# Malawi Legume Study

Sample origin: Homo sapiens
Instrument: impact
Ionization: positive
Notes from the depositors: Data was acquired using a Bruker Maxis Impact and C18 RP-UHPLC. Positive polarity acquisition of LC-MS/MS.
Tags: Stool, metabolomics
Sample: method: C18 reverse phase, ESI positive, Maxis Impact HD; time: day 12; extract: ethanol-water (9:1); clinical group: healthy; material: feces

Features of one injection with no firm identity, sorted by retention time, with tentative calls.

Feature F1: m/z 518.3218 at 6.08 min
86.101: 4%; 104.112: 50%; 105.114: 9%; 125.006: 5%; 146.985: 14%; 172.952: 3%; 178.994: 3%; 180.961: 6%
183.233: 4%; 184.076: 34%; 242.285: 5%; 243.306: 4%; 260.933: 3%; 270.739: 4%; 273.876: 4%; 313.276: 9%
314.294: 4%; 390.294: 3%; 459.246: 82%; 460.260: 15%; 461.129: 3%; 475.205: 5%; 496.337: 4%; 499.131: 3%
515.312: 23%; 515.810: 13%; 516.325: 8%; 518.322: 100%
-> Likely the lipid LPC 16:0 (C24H50NO7P, [M+Na]+). Confidence 0.74.
Peak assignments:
- 146.985 = C4H4O4P+
- 184.076 = C12H10NO+
- 242.285 = C16H36N+
- 313.276 = C19H37O3+
- 459.246 = C21H41NaO7P+ (loss of C3H9N)
- 518.322 = C24H50NNaO7P+ (precursor)

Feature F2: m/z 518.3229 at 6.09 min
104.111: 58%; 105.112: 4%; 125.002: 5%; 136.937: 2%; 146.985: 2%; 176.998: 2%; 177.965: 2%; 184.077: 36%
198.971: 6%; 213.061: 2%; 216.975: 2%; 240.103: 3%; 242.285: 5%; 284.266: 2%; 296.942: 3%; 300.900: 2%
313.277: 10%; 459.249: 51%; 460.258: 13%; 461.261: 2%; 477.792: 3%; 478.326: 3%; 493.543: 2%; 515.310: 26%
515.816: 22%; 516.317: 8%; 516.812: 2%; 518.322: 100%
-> Ion formula C24H50NNaO7P+; adduct and structure open.

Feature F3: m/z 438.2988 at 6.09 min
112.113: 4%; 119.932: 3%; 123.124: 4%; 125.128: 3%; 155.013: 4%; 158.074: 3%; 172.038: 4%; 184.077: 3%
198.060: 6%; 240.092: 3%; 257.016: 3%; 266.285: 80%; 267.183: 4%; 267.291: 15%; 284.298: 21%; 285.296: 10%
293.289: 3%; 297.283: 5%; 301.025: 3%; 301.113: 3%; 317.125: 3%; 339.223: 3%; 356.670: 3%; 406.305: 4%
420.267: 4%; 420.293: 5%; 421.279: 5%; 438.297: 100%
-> A weak lead: LPE O-16:1, C21H44NO6P, [M+H]+. Confidence 0.64.
Peak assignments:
- 172.038 = C3H11NO5P+
- 266.285 = C18H36N+ (loss of C3H9O6P)
- 438.297 = C21H45NO6P+ (precursor)

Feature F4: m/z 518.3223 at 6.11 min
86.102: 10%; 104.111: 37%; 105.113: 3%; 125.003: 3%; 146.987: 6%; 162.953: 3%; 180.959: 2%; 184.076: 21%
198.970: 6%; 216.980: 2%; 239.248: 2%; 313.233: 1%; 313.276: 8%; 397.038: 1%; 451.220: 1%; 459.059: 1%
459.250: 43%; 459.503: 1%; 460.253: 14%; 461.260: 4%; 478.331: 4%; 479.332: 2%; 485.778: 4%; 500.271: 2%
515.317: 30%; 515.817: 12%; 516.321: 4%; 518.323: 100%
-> Ion formula C24H50NNaO7P+; adduct and structure open. This scan alone may not settle the call.

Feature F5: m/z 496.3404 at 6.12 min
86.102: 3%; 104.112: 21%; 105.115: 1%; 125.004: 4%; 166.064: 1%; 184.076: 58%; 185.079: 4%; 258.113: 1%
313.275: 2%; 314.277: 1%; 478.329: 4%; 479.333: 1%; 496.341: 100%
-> Ion formula C24H51NO7P+; adduct and structure open. Likely class: Glycerophospholipids. This scan alone may not settle the call. Confidence 0.98.
Peak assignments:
- 184.076 = C12H10NO+
- 478.329 = C24H49NO6P+ (loss of H2O)
- 496.341 = C24H51NO7P+ (precursor)

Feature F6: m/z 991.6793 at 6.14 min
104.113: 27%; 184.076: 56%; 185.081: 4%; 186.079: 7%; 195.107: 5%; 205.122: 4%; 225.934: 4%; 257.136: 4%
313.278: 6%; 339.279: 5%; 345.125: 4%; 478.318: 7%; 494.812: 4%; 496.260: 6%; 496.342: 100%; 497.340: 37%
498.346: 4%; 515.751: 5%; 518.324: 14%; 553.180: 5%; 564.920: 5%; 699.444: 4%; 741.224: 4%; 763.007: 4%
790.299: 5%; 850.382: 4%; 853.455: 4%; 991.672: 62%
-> Ion formula C48H101N2O14P2+; adduct and structure open. This scan alone may not settle the call. Confidence 0.94.
Peak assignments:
- 184.076 = C12H10NO+
- 205.122 = C13H17O2+
- 257.136 = C8H21N2O7+
- 553.180 = C19H39O14P2+
- 991.672 = C48H101N2O14P2+ (precursor)

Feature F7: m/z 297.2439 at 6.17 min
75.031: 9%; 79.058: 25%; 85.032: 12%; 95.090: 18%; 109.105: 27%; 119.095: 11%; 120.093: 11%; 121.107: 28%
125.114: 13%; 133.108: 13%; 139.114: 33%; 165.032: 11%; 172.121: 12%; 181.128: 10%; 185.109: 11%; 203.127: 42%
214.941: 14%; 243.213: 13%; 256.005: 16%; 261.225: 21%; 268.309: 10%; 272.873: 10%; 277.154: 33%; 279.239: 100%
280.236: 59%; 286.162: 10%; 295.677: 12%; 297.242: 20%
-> Ion formula C18H33O3+; adduct and structure open. This scan alone may not settle the call. Some main peaks are unassigned, so the spectrum may be mixed.

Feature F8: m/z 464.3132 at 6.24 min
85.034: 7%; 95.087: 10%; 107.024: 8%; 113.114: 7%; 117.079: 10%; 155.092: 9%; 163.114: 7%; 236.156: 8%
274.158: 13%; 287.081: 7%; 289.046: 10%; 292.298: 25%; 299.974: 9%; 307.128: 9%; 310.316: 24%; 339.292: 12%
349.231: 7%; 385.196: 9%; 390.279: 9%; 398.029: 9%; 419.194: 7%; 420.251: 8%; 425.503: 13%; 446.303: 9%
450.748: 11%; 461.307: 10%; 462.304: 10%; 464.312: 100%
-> Ion formula C23H47NO6P+; adduct and structure open. This scan alone may not settle the call.

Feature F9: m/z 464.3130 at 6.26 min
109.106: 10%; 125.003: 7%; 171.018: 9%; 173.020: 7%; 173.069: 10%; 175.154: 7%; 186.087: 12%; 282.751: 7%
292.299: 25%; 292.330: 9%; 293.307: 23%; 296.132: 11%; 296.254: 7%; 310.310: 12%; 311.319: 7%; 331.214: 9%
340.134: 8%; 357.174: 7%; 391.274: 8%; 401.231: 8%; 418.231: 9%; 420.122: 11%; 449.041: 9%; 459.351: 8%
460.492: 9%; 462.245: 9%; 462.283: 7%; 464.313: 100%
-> Ion formula C23H47NO6P+; adduct and structure open. This scan alone may not settle the call.

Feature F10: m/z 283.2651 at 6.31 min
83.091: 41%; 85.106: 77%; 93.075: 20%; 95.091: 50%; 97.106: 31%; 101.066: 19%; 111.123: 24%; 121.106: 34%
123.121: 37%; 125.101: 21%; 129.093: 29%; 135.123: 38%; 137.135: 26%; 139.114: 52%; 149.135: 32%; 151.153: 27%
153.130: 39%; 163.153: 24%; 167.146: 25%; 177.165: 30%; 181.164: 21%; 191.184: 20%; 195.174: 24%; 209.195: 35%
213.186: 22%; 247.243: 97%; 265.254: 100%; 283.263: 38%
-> Ion formula C18H35O2+; adduct and structure open. Some main peaks are unassigned, so the spectrum may be mixed.

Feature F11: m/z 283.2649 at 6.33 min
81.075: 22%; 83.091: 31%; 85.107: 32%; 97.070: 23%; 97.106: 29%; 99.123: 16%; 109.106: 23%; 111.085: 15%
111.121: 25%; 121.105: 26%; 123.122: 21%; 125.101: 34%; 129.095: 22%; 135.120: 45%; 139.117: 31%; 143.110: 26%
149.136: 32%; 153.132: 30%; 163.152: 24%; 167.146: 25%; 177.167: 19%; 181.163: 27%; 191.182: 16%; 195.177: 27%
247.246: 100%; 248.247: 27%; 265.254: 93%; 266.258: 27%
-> Ion formula C18H35O2+; adduct and structure open. This scan alone may not settle the call. Some main peaks are unassigned, so the spectrum may be mixed.

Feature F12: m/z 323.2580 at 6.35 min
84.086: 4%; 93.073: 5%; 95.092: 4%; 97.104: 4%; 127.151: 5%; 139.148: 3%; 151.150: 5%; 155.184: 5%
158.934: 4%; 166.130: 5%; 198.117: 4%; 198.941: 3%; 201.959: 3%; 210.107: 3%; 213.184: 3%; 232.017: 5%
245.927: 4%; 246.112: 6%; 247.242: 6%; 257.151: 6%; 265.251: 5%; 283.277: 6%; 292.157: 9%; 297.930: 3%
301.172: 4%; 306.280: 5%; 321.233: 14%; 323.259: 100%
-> Ion formula C20H35O3+; adduct and structure open. This scan alone may not settle the call.

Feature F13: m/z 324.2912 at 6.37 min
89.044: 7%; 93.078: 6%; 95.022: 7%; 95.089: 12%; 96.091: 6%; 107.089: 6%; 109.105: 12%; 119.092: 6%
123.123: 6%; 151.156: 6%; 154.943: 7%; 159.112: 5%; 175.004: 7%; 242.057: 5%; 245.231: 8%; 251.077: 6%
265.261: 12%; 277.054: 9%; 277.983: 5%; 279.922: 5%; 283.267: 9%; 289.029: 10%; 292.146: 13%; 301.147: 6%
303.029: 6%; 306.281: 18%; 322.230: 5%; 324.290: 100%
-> Tentative composition C20H38NO2+.

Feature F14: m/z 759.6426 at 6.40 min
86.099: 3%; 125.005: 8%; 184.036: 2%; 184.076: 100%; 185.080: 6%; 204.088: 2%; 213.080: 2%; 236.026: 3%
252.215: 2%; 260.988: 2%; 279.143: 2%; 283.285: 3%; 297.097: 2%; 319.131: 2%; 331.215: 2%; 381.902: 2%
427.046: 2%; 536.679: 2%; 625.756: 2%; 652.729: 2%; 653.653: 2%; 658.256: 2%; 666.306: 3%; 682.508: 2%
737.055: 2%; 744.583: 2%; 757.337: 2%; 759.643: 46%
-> C43H88N2O6P+; most likely C43H87N2O6P as [M+H]+. No structure assigned. Likely class: Sphingolipids. This scan alone may not settle the call. Confidence 0.89.
Peak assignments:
- 184.076 = C12H10NO+
- 759.643 = C43H88N2O6P+ (precursor)

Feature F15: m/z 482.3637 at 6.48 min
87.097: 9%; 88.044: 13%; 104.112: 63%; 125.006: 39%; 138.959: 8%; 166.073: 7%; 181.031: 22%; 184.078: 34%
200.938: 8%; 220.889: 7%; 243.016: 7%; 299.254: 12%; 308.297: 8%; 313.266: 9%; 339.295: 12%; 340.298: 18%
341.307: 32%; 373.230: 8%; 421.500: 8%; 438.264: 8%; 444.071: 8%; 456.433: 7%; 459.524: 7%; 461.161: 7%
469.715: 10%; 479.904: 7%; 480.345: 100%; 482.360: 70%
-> Ion formula C24H53NO6P+; adduct and structure open. This scan alone may not settle the call.
